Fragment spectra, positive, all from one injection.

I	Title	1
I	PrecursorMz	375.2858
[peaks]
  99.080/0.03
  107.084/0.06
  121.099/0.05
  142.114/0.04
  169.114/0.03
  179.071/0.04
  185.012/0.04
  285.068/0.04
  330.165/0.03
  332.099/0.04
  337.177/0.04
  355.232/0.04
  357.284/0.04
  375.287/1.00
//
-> Tentative composition C22H40NaO3+. This ion alone may not settle the call. It comes off at 5.3 min.

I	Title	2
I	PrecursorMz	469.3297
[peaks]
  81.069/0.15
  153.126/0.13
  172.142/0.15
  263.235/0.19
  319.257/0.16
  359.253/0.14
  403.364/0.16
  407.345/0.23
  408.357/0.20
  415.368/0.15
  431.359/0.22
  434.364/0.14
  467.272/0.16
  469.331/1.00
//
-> Tentative composition C28H46NaO4+. This ion alone may not settle the call. Much of the strong signal is not assigned to this ion. It comes off at 5.4 min.

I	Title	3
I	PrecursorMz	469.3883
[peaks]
  103.039/0.12 C4H7O3+
  107.081/0.10
  121.099/0.19 C9H13+
  263.234/0.11 C18H31O+
  291.231/0.16
  329.292/0.10
  403.360/0.17 C27H47O2+ (loss of CH6O3)
  405.373/0.10 C27H49O2+ (loss of CH2O2 + H2O)
  415.358/1.00 C28H47O2+ (loss of 3 H2O)
  416.359/0.16
  417.356/0.10 C24H49O5+ (loss of C4H4)
  433.369/0.64 C28H49O3+ (loss of 2 H2O)
  434.370/0.22
  451.377/0.10 C28H51O4+ (loss of H2O)
//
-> Tentative composition C28H53O5+. Estimated probability 0.57. It comes off at 5.4 min.

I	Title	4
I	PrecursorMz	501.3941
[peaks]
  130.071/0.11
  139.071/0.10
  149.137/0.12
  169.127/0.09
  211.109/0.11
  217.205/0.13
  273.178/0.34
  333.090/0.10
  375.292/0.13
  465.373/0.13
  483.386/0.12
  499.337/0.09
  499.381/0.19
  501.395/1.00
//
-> Tentative composition C32H53O4+. A better scan would help confirm this. It comes off at 5.1 min.

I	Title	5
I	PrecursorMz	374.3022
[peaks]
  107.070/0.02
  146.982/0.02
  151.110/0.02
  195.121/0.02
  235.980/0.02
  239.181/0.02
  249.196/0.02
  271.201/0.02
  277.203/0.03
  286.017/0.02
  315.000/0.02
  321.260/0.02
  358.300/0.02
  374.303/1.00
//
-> Tentative composition C22H41NNaO2+. This ion alone may not settle the call. It comes off at 5.1 min.

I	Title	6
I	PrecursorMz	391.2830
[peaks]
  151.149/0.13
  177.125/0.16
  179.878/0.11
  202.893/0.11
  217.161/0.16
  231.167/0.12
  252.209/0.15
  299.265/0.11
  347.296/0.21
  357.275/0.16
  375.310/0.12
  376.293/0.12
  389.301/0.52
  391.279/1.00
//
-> Fragments with one fitting formula: 151.149 C11H19+. Formula: undetermined. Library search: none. It comes off at 5.1 min.

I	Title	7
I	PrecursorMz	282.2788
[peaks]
  83.085/0.09 C6H11+
  95.085/0.05 C7H11+
  97.100/0.10 C7H13+
  111.116/0.06 C8H15+
  114.090/0.06 C6H12NO+
  121.100/0.06 C9H13+
  123.116/0.05 C9H15+
  128.107/0.11 C7H14NO+
  135.116/0.06 C10H15+
  226.217/0.06 C14H28NO+ (loss of C4H8)
  247.240/0.17 C18H31+ (loss of H2O + NH3)
  248.245/0.06
  265.253/0.22 C18H33O+ (loss of NH3)
  282.280/1.00 precursor
//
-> Tentatively the lipid FA 18:1 amide (C18H35NO, [M+H]+). Estimated probability 0.53. It comes off at 5.2 min.

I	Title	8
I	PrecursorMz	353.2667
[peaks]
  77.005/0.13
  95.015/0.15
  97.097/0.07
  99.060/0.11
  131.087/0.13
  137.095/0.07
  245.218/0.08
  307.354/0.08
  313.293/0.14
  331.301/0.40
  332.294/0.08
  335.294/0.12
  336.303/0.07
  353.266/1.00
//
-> Composition C19H38NaO4+; not identified further. This ion alone may not settle the call. Much of the strong signal is not assigned to this ion. It comes off at 5.2 min.

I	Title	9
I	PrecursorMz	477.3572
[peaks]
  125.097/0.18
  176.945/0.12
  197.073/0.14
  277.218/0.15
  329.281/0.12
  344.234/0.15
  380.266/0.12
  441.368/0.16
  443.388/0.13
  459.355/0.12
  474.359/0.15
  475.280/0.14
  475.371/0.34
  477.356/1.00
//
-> Tentative composition C29H49O5+. A better scan would help confirm this. It comes off at 5.3 min.

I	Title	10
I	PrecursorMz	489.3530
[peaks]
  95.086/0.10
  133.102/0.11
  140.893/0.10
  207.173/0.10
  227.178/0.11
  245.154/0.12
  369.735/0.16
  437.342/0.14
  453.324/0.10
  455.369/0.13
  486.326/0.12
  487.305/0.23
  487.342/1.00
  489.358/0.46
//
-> Tentative composition C30H49O5+. A better scan would help confirm this. It comes off at 4.9 min.

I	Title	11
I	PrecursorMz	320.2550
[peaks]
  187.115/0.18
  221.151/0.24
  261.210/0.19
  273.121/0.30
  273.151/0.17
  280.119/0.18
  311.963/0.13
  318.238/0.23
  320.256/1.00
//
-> Tentative composition C20H34NO2+. A better scan would help confirm this. It comes off at 4.6 min.

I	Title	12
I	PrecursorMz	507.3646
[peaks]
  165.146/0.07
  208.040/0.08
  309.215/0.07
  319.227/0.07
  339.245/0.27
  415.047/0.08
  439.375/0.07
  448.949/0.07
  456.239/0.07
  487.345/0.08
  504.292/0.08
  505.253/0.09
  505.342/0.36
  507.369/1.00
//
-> Tentative composition C28H52NaO6+. A better scan would help confirm this. It comes off at 5.0 min.

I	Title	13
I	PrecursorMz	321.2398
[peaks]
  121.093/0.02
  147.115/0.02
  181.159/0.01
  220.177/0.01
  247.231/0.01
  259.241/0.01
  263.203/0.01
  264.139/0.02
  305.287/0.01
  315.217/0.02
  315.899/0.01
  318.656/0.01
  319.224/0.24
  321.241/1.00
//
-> Composition C20H33O3+; not identified further. A better scan would help confirm this. It comes off at 4.8 min.

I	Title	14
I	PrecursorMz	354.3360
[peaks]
  77.005/0.17
  83.085/0.26 C6H11+
  97.100/0.40 C7H13+
  111.119/0.23
  123.118/0.29 C9H15+
  125.133/0.27 C9H17+
  135.118/0.26 C10H15+
  212.199/0.22 C13H26NO+
  228.193/0.18 C13H26NO2+
  301.288/0.18 C22H37+ (loss of 2 H2O + NH3)
  313.289/0.54
  319.298/0.32 C22H39O+ (loss of H2O + NH3)
  331.299/1.00
  336.326/0.43 C22H42NO+ (loss of H2O)
//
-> Tentative composition C22H44NO2+. Estimated probability 0.89. It comes off at 5.3 min.

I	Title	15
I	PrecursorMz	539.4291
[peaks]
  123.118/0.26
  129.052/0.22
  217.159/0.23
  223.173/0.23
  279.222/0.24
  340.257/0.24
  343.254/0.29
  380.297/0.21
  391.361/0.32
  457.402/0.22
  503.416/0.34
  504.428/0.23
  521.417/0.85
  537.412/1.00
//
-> Tentative composition C32H59O6+. A better scan would help confirm this. It comes off at 5.3 min.

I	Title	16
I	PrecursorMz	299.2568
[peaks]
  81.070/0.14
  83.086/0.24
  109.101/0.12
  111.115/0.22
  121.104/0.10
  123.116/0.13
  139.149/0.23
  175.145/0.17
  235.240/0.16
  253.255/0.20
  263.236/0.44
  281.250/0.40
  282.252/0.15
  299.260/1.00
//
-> Precursor loses 2 H2O to 263.236, CH2O2 + H2O to 235.240. Fragments with one fitting formula: 139.149 C10H19+, 111.115 C8H15+, 83.086 C6H11+. Formula: undetermined. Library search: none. It comes off at 4.8 min.

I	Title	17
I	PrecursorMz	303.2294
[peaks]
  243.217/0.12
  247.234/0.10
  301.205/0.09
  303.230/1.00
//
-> Composition C18H32NaO2+; not identified further. This ion alone may not settle the call. It comes off at 5.2 min.

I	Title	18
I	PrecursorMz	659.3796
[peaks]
  127.144/0.07
  252.096/0.08
  307.229/0.07
  327.161/0.08
  333.165/0.07
  361.206/0.08
  385.281/0.07
  441.276/0.06 C22H42NaO7+
  465.030/0.06
  483.347/0.82
  484.357/0.18
  613.061/0.09
  614.299/0.07
  659.375/1.00 precursor
//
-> Tentative composition C35H56NaO10+. A better scan would help confirm this. Estimated probability 0.78. It comes off at 4.7 min.

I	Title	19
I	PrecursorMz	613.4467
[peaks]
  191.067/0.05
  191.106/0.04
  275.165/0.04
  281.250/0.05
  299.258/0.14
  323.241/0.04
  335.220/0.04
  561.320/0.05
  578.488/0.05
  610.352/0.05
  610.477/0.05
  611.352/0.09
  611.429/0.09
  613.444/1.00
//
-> Tentative composition C38H61O6+. A better scan would help confirm this. It comes off at 5.5 min.

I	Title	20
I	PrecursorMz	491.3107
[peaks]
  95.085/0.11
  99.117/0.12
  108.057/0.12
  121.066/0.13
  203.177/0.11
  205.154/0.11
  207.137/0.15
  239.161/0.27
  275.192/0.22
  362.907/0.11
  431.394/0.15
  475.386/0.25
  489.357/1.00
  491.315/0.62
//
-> Fragments with one fitting formula: 99.117 C7H15+. Formula: undetermined. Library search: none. It comes off at 5.4 min.

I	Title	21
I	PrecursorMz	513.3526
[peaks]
  109.096/0.02
  231.095/0.08 C12H16NaO3+
  239.238/0.09 C16H31O+
  257.246/0.11 C16H33O2+
  263.232/0.02 C16H32NaO+
  275.257/0.03 C16H35O3+
  279.225/0.02 C16H32NaO2+
  281.250/0.02
  299.259/0.03 C18H35O3+
  371.217/0.03 C21H32NaO4+
  495.345/0.04 C30H48NaO4+ (loss of H2O)
  496.353/0.01
  511.333/0.07
  513.352/1.00 precursor
//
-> Tentative composition C30H50NaO5+. This ion alone may not settle the call. Estimated probability 0.66. It comes off at 5.4 min.

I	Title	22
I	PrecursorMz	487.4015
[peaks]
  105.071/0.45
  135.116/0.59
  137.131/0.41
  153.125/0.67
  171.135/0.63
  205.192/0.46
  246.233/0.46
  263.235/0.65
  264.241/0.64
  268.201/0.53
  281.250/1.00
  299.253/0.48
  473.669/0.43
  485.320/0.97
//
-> Composition C28H55O6+; not identified further. A better scan would help confirm this. It comes off at 5.2 min.

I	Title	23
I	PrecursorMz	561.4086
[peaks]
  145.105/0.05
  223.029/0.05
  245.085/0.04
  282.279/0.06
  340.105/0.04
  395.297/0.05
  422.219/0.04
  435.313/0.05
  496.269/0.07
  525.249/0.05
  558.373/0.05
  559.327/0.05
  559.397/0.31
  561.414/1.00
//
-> Tentative composition C32H58NaO6+. A better scan would help confirm this. It comes off at 5.4 min.

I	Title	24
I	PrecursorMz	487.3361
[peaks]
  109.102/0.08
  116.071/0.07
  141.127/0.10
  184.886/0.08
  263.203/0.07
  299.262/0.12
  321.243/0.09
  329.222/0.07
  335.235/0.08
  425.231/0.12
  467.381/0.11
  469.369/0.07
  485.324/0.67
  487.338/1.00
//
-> Tentative composition C28H48NaO5+. This ion alone may not settle the call. It comes off at 4.9 min.

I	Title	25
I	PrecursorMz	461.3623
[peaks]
  79.054/0.07 C6H7+
  83.084/0.06 C6H11+
  153.127/0.06 C10H17O+
  165.089/1.00 C10H13O2+
  166.092/0.21
  174.962/0.07
  245.153/0.07 C16H21O2+
  323.251/0.15
  345.245/0.06
  356.085/0.08
  365.289/0.08
  383.325/0.07 C27H43O+ (loss of C2H6O3)
  406.330/0.06
  445.337/0.07
//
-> [M+H]+ of C29H48O4; a weak lead is 13'-carboxy-alpha-tocopherol, Cc1c(C)c2c(c(C)c1O)CCC(C)(CCCC(C)CCCC(C)CCCC(C)C(=O)O)O2 or something close to it. A better scan would help confirm this. Estimated probability 0.62. It comes off at 4.7 min.
Ranked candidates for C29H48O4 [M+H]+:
- 13'-carboxy-alpha-tocopherol, Cc1c(C)c2c(c(C)c1O)CCC(C)(CCCC(C)CCCC(C)CCCC(C)C(=O)O)O2 (0.62)
- none of these (0.38)

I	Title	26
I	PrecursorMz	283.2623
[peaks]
  81.067/0.39
  97.067/0.37
  111.081/0.53 C7H11O+
  125.095/0.42 C8H13O+
  139.111/0.36 C9H15O+
  149.132/0.74 C11H17+
  157.124/0.36
  163.146/0.64
  167.143/0.71 C11H19O+
  177.162/0.50
  195.171/0.37 C13H23O+ (loss of C5H12O)
  247.242/1.00 C18H31+ (loss of 2 H2O)
  248.244/0.56
  265.252/0.69 C18H33O+ (loss of H2O)
//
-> C18H35O2+; most likely C18H34O2 as [M+H]+. No structure assigned. Class: Fatty Acyls. Estimated probability 0.81. It comes off at 4.7 min.

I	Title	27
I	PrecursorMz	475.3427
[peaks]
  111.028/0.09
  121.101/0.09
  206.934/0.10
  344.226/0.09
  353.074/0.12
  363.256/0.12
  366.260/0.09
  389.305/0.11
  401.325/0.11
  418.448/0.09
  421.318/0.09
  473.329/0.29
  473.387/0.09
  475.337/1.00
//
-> Tentative composition C29H47O5+. A better scan would help confirm this. It comes off at 5.1 min.

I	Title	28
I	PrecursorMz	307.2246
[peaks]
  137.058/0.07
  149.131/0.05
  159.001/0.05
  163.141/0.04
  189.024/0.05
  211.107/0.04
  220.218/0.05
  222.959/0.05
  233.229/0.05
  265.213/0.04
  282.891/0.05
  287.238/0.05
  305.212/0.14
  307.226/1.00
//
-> Precursor loses C2H2O to 265.213. Formula candidates: C19H31O3+ (score 0.13, explains 45%). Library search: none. It comes off at 4.6 min.

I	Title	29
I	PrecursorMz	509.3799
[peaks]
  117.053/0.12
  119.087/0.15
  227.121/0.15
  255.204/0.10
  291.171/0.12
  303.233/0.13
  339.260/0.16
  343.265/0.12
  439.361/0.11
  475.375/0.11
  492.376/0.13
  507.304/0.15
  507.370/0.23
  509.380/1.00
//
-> Tentative composition C30H53O6+. A better scan would help confirm this. It comes off at 5.1 min.

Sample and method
Organism or sample type: Homo sapiens
Instrument: maXis
Preparation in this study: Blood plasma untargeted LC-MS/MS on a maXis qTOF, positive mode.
Time: 240 min after dosing
Clinical group: after antibiotics
Treatment: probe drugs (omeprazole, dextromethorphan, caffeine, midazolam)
Material: blood plasma
Method: LC-MS/MS positive mode maXis
Dataset: INN - Drug Metabolism Blood
